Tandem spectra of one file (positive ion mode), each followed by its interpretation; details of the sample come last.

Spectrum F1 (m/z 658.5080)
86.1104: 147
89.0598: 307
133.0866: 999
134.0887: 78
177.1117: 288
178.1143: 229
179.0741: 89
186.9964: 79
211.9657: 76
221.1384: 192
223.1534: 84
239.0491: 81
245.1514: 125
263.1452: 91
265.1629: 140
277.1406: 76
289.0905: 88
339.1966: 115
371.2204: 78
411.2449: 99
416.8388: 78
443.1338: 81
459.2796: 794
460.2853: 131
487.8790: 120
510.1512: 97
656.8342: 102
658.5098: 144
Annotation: Ion formula probably C33H72NO11+. This scan alone may not settle the call. tR 7.6 min.
Possible structures for C33H68O11 [M+NH4]+ (probability): C13-Alcohol-10-ethoxylate, CCCCCCCCCCCCCOCCOCCOCCOCCOCCOCCOCCOCCOCCOCCO 24%; other 76%
Peak formulas, by exact mass: 89.0598 C4H9O2+; 133.0866 C6H13O3+; 177.1117 C8H17O4+; 221.1384 C10H21O5+; 223.1534 C10H23O5+; 263.1452 C19H19O+; 265.1629 C12H25O6+; 459.2796 C20H43O11+; 658.5098 C33H72NO11+ (precursor)

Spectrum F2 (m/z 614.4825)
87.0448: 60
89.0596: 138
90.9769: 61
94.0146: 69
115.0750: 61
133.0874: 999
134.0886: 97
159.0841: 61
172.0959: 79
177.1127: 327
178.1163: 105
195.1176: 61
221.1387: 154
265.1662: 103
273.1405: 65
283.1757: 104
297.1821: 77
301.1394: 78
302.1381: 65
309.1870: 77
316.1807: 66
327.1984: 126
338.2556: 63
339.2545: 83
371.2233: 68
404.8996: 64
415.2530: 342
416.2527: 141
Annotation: C31H68NO10+; most likely C31H64O10 as [M+NH4]+. No structure assigned. This scan alone may not settle the call. tR 7.6 min.
Possible structures for C31H64O10 [M+NH4]+ (probability): CCCCCCCCCCCCCOCCOCCOCCOCCOCCOCCOCCOCCOCCO 23%; CC(C)CCCCCCCCCCOCCOCCOCCOCCOCCOCCOCCOCCOCCO 4%; other 73%
Peak formulas, by exact mass: 87.0448 C4H7O2+; 89.0596 C4H9O2+; 115.0750 C6H11O2+; 133.0874 C6H13O3+; 172.0959 C8H14NO3+; 177.1127 C8H17O4+; 195.1176 C15H15+; 221.1387 C10H21O5+; 265.1662 C12H25O6+; 283.1757 C12H27O7+; 338.2556 C16H36NO6+; 415.2530 C18H39O10+; 416.2527 C17H38NO10+

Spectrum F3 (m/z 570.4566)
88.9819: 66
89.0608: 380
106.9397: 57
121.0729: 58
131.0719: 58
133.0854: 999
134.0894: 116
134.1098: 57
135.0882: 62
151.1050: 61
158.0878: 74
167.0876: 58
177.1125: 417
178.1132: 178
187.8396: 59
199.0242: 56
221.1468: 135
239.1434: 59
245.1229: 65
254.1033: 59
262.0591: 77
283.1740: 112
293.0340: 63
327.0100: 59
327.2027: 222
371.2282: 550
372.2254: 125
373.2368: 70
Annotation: C29H64NO9+; most likely C29H60O9 as [M+NH4]+. No structure assigned. This scan alone may not settle the call. tR 7.7 min.
Possible structures for C29H60O9 [M+NH4]+ (probability): CCCCCCCCCCCC(C)OCCOCCOCCOCCOCCOCCOCCOCCO 22%; CCCCCCCCCCCCCOCCOCCOCCOCCOCCOCCOCCOCCO 15%; other 63%
Peak formulas, by exact mass: 89.0608 C4H9O2+; 131.0719 C6H11O3+; 133.0854 C6H13O3+; 167.0876 C13H11+; 177.1125 C8H17O4+; 239.1434 C17H19O+; 283.1740 C12H27O7+; 327.2027 C14H31O8+; 371.2282 C16H35O9+; 372.2254 C15H34NO9+

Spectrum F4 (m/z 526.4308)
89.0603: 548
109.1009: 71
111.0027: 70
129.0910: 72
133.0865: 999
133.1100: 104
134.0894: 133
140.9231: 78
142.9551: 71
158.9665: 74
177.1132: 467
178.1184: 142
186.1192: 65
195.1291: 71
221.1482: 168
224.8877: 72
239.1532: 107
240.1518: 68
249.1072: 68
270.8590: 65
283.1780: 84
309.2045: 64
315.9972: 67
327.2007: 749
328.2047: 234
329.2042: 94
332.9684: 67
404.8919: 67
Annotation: C27H60NO8+; most likely C27H56O8 as [M+NH4]+. No structure assigned. This scan alone may not settle the call. tR 7.7 min.
Possible structures for C27H56O8 [M+NH4]+ (probability): CCCCCCCCCCCCCOCCOCCOCCOCCOCCOCCOCCO 15%; CCCCCCCCCCCC(C)OCCOCCOCCOCCOCCOCCOCCO (in silico) 8%; other 77%
Peak formulas, by exact mass: 109.1009 C8H13+; 129.0910 C7H13O2+; 327.2007 C14H31O8+

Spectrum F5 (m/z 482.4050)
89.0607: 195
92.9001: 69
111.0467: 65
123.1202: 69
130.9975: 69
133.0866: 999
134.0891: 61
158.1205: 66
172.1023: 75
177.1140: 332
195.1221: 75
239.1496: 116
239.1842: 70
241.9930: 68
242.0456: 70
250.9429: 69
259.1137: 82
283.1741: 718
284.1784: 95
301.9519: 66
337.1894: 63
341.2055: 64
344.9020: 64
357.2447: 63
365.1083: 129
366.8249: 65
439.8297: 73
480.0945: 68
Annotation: Ion formula probably C25H56NO7+. The call may need more than this one scan. tR 7.7 min.
Possible structures for C25H52O7 [M+NH4]+ (probability): CCCCCCCCCCCCCOCCOCCOCCOCCOCCOCCO 14%; CCCCCCCCCCCC(C)OCCOCCOCCOCCOCCOCCO (in silico) 3%; other 83%
Peak formulas, by exact mass: 195.1221 C8H19O5+; 239.1496 C10H23O6+; 283.1741 C12H27O7+

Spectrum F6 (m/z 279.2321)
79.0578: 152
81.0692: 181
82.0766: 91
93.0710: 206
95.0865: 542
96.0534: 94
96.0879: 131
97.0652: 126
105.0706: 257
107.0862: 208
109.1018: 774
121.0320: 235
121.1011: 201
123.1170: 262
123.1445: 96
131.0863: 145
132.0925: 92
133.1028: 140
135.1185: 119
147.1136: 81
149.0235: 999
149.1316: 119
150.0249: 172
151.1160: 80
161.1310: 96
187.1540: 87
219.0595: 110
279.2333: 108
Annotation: Ion formula C18H31O2+; adduct and structure open. tR 7.8 min.
Peak formulas, by exact mass: 81.0692 C6H9+; 93.0710 C7H9+; 95.0865 C7H11+; 97.0652 C6H9O+; 105.0706 C8H9+; 107.0862 C8H11+; 109.1018 C8H13+; 121.1011 C9H13+; 123.1170 C9H15+; 131.0863 C10H11+; 133.1028 C10H13+; 135.1185 C10H15+; 149.1316 C11H17+; 279.2333 C18H31O2+ (precursor)

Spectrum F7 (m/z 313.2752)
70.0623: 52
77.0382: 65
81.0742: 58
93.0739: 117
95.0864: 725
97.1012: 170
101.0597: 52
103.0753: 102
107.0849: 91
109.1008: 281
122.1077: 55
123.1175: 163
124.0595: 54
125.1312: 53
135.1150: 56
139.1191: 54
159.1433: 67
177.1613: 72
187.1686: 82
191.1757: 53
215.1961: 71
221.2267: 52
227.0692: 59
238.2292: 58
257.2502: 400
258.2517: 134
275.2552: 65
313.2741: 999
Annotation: Ion formula probably C19H37O3+. tR 8.0 min.
Peak formulas, by exact mass: 77.0382 C6H5+; 95.0864 C7H11+; 97.1012 C7H13+; 101.0597 C5H9O2+; 103.0753 C5H11O2+; 107.0849 C8H11+; 109.1008 C8H13+; 123.1175 C9H15+; 125.1312 C9H17+; 187.1686 C11H23O2+; 221.2267 C16H29+ (loss of C3H8O3); 257.2502 C16H33O2+ (loss of C3H4O); 313.2741 C19H37O3+ (precursor)

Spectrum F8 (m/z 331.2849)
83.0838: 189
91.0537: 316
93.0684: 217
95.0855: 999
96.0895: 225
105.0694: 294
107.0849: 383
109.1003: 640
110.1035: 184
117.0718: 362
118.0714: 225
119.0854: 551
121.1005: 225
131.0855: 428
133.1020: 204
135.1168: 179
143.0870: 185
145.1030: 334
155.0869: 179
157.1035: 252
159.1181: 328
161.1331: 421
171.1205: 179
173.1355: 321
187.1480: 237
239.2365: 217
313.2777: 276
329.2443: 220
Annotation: Ion formula probably C19H39O4+. tR 8.1 min.
Peak formulas, by exact mass: 91.0537 C7H7+; 95.0855 C7H11+; 105.0694 C8H9+; 107.0849 C8H11+; 109.1003 C8H13+; 117.0718 C9H9+; 119.0854 C9H11+; 121.1005 C9H13+; 131.0855 C10H11+; 133.1020 C10H13+; 135.1168 C10H15+; 145.1030 C11H13+; 159.1181 C12H15+; 161.1331 C12H17+; 239.2365 C16H31O+ (loss of C3H8O3); 313.2777 C19H37O3+ (loss of H2O)

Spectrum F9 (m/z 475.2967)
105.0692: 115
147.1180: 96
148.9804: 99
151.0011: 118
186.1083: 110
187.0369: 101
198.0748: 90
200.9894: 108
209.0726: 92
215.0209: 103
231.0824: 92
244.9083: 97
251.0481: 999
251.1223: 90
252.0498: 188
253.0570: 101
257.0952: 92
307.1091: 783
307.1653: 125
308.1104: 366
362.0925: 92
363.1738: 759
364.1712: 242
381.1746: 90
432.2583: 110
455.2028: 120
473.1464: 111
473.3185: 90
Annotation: Ion formula probably C28H44O4P+. tR 8.4 min.
Possible structures for C28H43O4P [M+H]+ (probability): CC(C)(C)CC(C)(C)c1ccc(OP(=O)(O)Oc2ccc(C(C)(C)CC(C)(C)C)cc2)cc1 39%; other 61%
Peak formulas, by exact mass: 105.0692 C8H9+; 147.1180 C11H15+; 231.0824 C17H11O+; 307.1091 C16H20O4P+; 363.1738 C20H28O4P+

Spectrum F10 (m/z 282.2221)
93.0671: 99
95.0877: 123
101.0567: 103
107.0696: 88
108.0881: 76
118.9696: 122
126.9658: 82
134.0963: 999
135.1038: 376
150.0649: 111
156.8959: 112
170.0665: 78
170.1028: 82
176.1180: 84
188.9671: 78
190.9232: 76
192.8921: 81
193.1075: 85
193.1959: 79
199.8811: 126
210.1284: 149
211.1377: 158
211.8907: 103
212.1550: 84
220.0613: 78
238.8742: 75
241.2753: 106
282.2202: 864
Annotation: Ion formula probably C20H28N+. tR 8.5 min.
Possible structures for C20H27N [M+H]+ (probability): N-phenyl-4-(2,4,4-trimethylpentan-2-yl)aniline, CC(C)(C)CC(C)(C)c1ccc(Nc2ccccc2)cc1 30%; DBDPA, CC(C)(C)c1ccc(Nc2ccc(C(C)(C)C)cc2)cc1 14%; other 56%
Peak formulas, by exact mass: 134.0963 C9H12N+; 193.1959 C14H25+ (loss of C6H3N); 210.1284 C15H16N+ (loss of C5H12); 282.2202 C20H28N+ (precursor)

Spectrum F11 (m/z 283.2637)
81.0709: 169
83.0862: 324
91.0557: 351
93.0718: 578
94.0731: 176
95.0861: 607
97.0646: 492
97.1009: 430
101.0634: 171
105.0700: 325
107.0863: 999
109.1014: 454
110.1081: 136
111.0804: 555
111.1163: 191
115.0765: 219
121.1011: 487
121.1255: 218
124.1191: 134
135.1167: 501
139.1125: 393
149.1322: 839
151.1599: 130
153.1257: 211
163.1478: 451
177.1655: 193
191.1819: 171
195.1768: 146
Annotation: C18H35O2+; most likely C18H34O2 as [M+H]+. No structure assigned. tR 8.7 min.
Peak formulas, by exact mass: 81.0709 C6H9+; 83.0862 C6H11+; 91.0557 C7H7+; 95.0861 C7H11+; 97.0646 C6H9O+; 97.1009 C7H13+; 105.0700 C8H9+; 107.0863 C8H11+; 109.1014 C8H13+; 111.0804 C7H11O+; 111.1163 C8H15+; 115.0765 C6H11O2+; 121.1011 C9H13+; 135.1167 C10H15+; 139.1125 C9H15O+; 149.1322 C11H17+

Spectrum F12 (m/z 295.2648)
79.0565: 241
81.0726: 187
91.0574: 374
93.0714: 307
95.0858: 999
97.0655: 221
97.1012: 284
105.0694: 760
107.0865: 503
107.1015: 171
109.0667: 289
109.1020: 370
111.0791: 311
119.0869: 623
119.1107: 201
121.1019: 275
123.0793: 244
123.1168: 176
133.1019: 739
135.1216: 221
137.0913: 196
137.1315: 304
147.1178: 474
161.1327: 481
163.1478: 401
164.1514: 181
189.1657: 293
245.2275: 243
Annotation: C19H35O2+; most likely C19H34O2 as [M+H]+. No structure assigned. This scan alone may not settle the call. tR 9.3 min.
Peak formulas, by exact mass: 93.0714 C7H9+; 95.0858 C7H11+; 97.0655 C6H9O+; 97.1012 C7H13+; 105.0694 C8H9+; 107.0865 C8H11+; 109.0667 C7H9O+; 109.1020 C8H13+; 111.0791 C7H11O+; 119.0869 C9H11+; 121.1019 C9H13+; 123.0793 C8H11O+; 123.1168 C9H15+; 133.1019 C10H13+; 137.1315 C10H17+; 147.1178 C11H15+; 161.1327 C12H17+; 163.1478 C12H19+; 245.2275 C18H29+ (loss of CH6O2)

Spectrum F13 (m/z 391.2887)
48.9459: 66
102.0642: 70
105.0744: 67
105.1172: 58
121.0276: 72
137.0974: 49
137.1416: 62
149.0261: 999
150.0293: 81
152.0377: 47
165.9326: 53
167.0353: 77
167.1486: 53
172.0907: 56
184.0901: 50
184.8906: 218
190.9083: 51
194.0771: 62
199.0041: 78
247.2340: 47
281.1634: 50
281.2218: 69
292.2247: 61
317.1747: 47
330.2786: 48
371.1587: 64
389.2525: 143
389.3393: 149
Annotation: Ion formula C24H39O4+; adduct and structure open. This scan alone may not settle the call. Much of the strong signal is not assigned to this ion. tR 9.5 min.

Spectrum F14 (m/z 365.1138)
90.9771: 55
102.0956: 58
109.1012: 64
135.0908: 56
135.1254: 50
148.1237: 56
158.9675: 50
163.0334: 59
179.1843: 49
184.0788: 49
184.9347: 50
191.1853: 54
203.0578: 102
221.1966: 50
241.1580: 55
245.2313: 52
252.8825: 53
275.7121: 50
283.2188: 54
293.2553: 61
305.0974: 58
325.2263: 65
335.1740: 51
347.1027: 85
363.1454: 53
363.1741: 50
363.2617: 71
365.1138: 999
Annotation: Ion formula probably C20H17N2O5+. tR 9.7 min.

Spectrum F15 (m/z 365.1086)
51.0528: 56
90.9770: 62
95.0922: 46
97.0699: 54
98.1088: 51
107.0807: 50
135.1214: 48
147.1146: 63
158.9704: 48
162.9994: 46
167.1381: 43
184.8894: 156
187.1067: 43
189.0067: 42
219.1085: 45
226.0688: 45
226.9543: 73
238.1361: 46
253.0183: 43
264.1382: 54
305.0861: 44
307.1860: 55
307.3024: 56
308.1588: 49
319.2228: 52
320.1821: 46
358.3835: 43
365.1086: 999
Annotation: Ion formula probably C12H22NaO11+. This scan alone may not settle the call. tR 9.8 min.

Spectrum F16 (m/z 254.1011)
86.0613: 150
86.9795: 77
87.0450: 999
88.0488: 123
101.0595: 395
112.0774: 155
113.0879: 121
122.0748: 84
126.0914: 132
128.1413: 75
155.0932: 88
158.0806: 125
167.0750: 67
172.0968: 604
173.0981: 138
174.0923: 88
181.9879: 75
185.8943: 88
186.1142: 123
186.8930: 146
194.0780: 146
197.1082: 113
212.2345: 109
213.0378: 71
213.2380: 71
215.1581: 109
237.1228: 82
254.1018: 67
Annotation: [M+Na]+ of C10H17NO5; best candidate, uncertain: 2-[acetyl(2-acetyloxyethyl)amino]ethyl acetate, CC(=O)OCCN(CCOC(C)=O)C(C)=O. This scan alone may not settle the call. tR 10.2 min.
Possible structures for C10H17NO5 [M+Na]+ (probability): 2-[acetyl(2-acetyloxyethyl)amino]ethyl acetate, CC(=O)OCCN(CCOC(C)=O)C(C)=O 55%; other 45%
Peak formulas, by exact mass: 86.0613 C4H8NO+; 87.0450 C4H7O2+; 101.0595 C5H9O2+; 112.0774 C6H10NO+; 126.0914 C7H12NO+; 172.0968 C8H14NO3+ (loss of C2H3NaO2); 186.1142 C9H16NO3+ (loss of CHNaO2); 194.0780 C8H13NNaO3+ (loss of C2H4O2); 254.1018 C10H17NNaO5+ (precursor)

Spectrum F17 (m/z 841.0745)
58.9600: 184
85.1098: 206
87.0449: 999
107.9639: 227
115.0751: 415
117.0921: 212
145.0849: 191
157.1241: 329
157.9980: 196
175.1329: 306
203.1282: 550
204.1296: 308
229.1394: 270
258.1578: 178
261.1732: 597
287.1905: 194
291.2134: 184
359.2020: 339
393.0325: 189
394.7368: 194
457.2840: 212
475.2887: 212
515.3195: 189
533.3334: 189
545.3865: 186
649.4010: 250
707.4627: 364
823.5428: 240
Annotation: Small ions: 157.1241 C9H17O2+, 87.0449 C4H7O2+. tR 10.3 min.

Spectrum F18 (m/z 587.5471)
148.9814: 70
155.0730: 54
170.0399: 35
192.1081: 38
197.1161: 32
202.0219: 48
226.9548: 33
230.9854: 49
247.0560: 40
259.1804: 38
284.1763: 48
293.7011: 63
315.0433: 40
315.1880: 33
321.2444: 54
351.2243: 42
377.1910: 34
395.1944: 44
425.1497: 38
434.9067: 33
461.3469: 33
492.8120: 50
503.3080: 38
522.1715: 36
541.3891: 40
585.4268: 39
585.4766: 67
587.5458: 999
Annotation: Ion formula C36H72N2NaO2+; adduct and structure open. This ion alone may not settle the call. tR 10.3 min.

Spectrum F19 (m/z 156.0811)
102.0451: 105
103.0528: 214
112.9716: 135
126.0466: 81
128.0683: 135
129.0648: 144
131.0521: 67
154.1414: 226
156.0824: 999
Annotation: Ion formula probably C11H10N+. tR 10.5 min.

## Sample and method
Organism or sample type: Homo sapiens
Mass spectrometer: maXis
Study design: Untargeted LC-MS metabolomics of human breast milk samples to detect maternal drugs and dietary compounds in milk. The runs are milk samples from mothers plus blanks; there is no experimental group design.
Material: breast milk
Method: RPLC positive mode, maXis impact HD
Data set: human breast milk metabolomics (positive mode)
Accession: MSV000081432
